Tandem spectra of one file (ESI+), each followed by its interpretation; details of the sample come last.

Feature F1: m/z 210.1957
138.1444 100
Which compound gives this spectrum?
Ion formula C12H24N3+; adduct and structure open. This scan alone may not settle the call. Some main peaks are unassigned, so the spectrum may be mixed. Retention 72.4 min.

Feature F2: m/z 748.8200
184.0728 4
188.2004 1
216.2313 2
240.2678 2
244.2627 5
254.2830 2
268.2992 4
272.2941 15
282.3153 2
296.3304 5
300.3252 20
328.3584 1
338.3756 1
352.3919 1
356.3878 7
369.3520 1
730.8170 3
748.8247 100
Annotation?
Formula candidates: C51H106NO+ (score 0.43, explains 94%). Retention 72.9 min.

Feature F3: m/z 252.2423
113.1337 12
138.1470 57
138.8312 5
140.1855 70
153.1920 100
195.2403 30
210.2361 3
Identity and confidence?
Ion formula C15H30N3+; adduct and structure open. This scan alone may not settle the call. Some main peaks are unassigned, so the spectrum may be mixed. Retention 72.3 min.

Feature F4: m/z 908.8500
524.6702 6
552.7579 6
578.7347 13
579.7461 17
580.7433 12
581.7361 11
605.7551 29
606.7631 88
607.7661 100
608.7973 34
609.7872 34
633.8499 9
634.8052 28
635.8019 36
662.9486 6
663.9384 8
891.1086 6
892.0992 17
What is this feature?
Tentative composition C57H112NO6+. What was isolated is the M+2 isotope of that ion. Retention 72.8 min.

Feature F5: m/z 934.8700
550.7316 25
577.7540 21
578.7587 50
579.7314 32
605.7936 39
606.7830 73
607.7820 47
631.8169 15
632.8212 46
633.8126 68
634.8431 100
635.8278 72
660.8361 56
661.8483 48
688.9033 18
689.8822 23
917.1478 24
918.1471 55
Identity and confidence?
Tentative composition C59H114NO6+. What was isolated is the M+2 isotope of that ion. Retention 72.8 min.

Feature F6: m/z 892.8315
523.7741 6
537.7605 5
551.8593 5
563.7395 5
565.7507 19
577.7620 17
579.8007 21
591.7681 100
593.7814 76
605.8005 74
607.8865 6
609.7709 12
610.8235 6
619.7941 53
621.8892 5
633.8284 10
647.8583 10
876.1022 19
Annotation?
Tentative composition C56H110NO6+. Retention 72.5 min.

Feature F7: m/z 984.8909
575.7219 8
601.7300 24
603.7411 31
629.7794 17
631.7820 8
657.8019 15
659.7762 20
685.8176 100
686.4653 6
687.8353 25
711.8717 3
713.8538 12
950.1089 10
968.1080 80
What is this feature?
Tentative composition C63H118NO6+. Retention 72.8 min.

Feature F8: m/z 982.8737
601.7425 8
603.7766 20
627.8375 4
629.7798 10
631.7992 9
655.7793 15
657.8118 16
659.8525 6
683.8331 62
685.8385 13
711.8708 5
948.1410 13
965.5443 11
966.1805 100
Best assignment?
Tentative composition C63H116NO6+. Retention 72.3 min.

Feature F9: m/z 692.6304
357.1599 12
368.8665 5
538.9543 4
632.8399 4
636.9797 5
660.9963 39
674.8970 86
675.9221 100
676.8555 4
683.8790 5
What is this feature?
Ion formula C47H82NO2+; adduct and structure open. This scan alone may not settle the call. Retention 72.7 min.

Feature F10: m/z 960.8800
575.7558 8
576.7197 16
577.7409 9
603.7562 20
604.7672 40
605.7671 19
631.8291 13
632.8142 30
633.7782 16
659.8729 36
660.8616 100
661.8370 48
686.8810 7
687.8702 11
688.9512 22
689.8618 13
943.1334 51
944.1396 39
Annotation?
Tentative composition C61H116NO6+. What was isolated is the M+2 isotope of that ion. Retention 72.8 min.

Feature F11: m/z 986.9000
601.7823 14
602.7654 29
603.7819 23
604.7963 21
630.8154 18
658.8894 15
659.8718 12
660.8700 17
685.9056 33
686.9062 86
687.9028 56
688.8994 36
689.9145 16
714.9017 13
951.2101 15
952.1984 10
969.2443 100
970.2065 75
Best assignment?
Tentative composition C63H118NO6+. What was isolated is the M+2 isotope of that ion. Retention 72.9 min.

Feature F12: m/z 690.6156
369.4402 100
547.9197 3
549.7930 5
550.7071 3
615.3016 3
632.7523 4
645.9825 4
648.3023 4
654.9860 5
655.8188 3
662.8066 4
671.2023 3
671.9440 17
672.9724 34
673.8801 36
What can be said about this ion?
Tentative composition C47H80NO2+. This scan alone may not settle the call. Retention 72.4 min.

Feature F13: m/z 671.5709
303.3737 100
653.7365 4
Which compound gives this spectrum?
Ion formula C45H76NaO2+; adduct and structure open. This scan alone may not settle the call. Some main peaks are unassigned, so the spectrum may be mixed. Retention 72.8 min.

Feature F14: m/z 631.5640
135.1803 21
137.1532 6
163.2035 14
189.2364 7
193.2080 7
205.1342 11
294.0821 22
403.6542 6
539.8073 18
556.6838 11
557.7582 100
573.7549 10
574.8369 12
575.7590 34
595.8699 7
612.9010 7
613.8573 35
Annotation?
Ion formula C41H75O4+; adduct and structure open. This scan alone may not settle the call. Retention 72.2 min.

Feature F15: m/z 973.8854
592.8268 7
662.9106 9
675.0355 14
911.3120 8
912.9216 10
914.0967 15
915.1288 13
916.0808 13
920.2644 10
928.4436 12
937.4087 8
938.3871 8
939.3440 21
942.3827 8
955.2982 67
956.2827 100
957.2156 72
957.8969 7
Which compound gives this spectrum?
Tentative composition C61H117N2O6+. Another ion of the same compound would help confirm this. Some main peaks are unassigned, so the spectrum may be mixed. Retention 72.8 min.

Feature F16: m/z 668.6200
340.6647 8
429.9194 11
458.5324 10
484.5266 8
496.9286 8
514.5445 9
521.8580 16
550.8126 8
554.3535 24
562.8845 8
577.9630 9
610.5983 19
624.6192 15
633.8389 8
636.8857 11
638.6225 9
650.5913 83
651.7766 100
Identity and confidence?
Tentative composition C41H82NO5+. This scan alone may not settle the call. Retention 72.7 min.

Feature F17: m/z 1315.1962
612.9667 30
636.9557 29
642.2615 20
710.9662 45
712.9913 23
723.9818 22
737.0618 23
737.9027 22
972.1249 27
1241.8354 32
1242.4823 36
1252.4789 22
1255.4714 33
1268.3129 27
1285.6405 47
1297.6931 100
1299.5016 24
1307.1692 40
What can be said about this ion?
Tentative composition C90H156NO4+. Another ion of the same compound would help confirm this. Some main peaks are unassigned, so the spectrum may be mixed. Retention 72.7 min.

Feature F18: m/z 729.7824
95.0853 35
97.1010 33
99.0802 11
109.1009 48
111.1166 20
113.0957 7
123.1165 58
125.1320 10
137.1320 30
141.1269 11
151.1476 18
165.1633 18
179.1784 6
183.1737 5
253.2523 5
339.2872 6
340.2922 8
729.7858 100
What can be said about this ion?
Formula candidates: C51H101O+ (score 0.86, explains 93%). Top candidate: [M+H]+ of C51H100O. Under C51H101O+: assigned ions: 253.2523 C17H33O+, 183.1737 C12H23O+, 179.1784 C13H23+, 165.1633 C12H21+, 151.1476 C11H19+, 141.1269 C9H17O+, 137.1320 C10H17+, 125.1320 C9H17+, 123.1165 C9H15+, 113.0957 C7H13O+, 111.1166 C8H15+, 109.1009 C8H13+, 99.0802 C6H11O+, 97.1010 C7H13+, 95.0853 C7H11+. Retention 72.9 min.

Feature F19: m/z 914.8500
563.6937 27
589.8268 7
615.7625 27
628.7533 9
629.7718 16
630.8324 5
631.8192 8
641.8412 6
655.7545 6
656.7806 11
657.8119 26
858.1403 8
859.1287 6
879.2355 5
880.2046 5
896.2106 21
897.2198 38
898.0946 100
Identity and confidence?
Tentative composition C59H112NO5+. This scan alone may not settle the call. Retention 72.8 min.

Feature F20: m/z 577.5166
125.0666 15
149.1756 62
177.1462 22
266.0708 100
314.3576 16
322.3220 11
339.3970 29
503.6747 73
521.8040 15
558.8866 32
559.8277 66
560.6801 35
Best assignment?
Ion formula C37H69O4+; adduct and structure open. This scan alone may not settle the call. Retention 72.2 min.

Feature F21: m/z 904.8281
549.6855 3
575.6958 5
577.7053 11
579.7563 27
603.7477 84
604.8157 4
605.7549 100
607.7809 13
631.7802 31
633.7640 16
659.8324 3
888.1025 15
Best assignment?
Ion formula C57H110NO6+; adduct and structure open. This scan alone may not settle the call. Retention 72.4 min.

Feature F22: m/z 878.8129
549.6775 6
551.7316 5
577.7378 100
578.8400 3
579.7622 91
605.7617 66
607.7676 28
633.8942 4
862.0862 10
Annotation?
Ion formula C55H108NO6+; adduct and structure open. This scan alone may not settle the call. Retention 72.4 min.

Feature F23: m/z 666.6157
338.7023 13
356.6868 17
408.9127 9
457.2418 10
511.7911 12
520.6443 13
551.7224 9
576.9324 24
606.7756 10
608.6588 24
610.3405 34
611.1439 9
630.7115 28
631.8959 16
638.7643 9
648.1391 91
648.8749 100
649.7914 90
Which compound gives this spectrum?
Tentative composition C45H80NO2+. Another ion of the same compound would help confirm this. Retention 72.6 min.

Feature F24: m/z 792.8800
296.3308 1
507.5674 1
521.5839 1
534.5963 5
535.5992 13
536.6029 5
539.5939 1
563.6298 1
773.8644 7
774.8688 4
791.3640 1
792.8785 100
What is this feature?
Tentative composition C54H112NO+. What was isolated is the M+2 isotope of that ion. Retention 72.8 min.

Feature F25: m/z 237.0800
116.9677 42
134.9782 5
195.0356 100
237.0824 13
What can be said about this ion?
Reads as calcium adduct ion (CaC8H21O3S+). Confidence 0.93. Retention 72.2 min.

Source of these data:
Organism: Homo sapiens
MS platform: LTQ Orbitrap Velos
Study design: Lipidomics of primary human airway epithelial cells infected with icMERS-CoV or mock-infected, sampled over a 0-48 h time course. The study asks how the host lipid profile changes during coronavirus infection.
Run details: method: lipidomics LC-MS/MS positive mode, HSS T3 column, LTQ Orbitrap Velos; treatment: icMERS-CoV infection; material: primary human airway epithelial cells; time: 12 h
Title: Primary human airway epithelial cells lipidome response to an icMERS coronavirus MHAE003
